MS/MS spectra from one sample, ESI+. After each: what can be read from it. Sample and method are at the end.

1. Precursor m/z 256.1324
{105.033: 100 (C7H5O+ (C9H13NO lost)) / 105.068: 6 / 106.019: 5 / 106.037: 15 / 117.069: 29 (C9H9+ (C7H9NO2 lost)) / 118.067: 12 / 122.061: 6 (C7H8NO+ (C9H10O lost)) / 222.142: 6}
The ion is C16H18NO2+. Likely class: Benzene and substituted derivatives. This scan alone may not settle the call. Retention time: 4.1 min.

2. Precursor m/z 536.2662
{120.082: 5 (C8H10N+) / 147.961: 5 / 148.003: 100 / 150.007: 5 / 201.158: 5 / 207.128: 5 / 380.152: 5 / 445.088: 4 / 502.250: 11 / 503.262: 6 / 518.269: 10 / 519.265: 5 / 520.272: 7 / 536.268: 21 (precursor)}
Ion C26H43NNaO7S+, likely [M+Na]+ of C26H43NO7S; structure open. This scan alone may not settle the call. Retention time: 4.2 min.

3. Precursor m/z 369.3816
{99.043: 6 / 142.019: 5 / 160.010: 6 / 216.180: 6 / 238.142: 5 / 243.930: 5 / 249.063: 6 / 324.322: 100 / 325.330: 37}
Ion formula probably C23H49N2O+. This scan alone may not settle the call. Much of the strong signal is not assigned to this ion. Retention time: 6.2 min.

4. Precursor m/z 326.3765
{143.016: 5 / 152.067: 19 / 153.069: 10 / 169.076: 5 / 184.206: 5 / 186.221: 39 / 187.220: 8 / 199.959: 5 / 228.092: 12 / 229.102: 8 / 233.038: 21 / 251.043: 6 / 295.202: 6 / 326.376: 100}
[M]+ of C22H48N; a weak lead is Didecyl-dimethylammonium, CCCCCCCCCC[N+](C)(C)CCCCCCCCCC or something close to it. Retention time: 6.3 min.

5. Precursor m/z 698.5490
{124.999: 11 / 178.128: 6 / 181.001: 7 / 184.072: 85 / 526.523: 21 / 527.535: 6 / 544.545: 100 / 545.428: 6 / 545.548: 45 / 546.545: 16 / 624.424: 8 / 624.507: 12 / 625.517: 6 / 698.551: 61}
Likely inorganic or metal-containing ion. Retention time: 7.7 min.

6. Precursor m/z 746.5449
{117.089: 4 / 121.089: 5 / 135.007: 4 / 184.072: 100 (C5H15NO4P+) / 184.885: 4 / 185.081: 5 / 186.079: 4 / 200.949: 11 / 201.164: 6 (C15H21+) / 270.981: 8 / 336.925: 4 / 464.284: 11 / 465.228: 4 / 465.273: 5 (C26H42O5P+)}
A weak lead: LPC 36:6, C44H78NO7P, [M+H-H2O]+. Retention time: 8.4 min.

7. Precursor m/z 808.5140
{146.980: 42 / 184.072: 100 (C5H15NO4P+) / 200.949: 4 / 208.002: 9 / 265.252: 3 / 526.257: 38 (C26H41NO8P+) / 527.267: 11 / 528.271: 4 / 605.553: 9 / 606.562: 3 / 627.524: 11 / 751.513: 8 / 752.524: 6 / 808.515: 34 (precursor)}
Likely the lipid PC 36:7;O2 (C44H74NO10P, [M+H]+). Retention time: 8.5 min.

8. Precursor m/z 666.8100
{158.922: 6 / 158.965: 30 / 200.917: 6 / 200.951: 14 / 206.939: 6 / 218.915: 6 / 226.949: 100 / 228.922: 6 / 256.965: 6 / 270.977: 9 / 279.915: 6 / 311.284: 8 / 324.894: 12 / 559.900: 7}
Likely inorganic or metal-containing ion. This scan alone may not settle the call. Retention time: 10.9 min.

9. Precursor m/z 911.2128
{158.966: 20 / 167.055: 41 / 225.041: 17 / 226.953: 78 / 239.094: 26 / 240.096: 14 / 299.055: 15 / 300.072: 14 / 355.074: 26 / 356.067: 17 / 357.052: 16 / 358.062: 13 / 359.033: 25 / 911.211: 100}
Likely siloxane background ion. This scan alone may not settle the call. Retention time: 11.1 min.

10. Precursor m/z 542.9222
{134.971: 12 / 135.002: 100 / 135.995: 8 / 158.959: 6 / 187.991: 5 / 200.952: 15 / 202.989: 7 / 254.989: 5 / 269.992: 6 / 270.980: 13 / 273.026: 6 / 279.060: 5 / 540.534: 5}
Likely inorganic or metal-containing ion. This scan alone may not settle the call. Retention time: 11.5 min.

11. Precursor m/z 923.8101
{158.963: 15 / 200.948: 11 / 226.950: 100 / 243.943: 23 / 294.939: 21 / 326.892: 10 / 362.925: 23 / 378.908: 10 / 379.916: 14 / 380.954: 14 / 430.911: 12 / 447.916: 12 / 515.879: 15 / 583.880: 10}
Probably not a sample metabolite as such: salt cluster ion, C13H16NO24Na12K2+. This scan alone may not settle the call. Retention time: 12.2 min.

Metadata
Source given for the study: animalia
Instrument: maXis
Preparation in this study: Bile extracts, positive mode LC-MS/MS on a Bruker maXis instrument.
Method: positive mode LC-MS/MS, maXis
Material: bile
Project: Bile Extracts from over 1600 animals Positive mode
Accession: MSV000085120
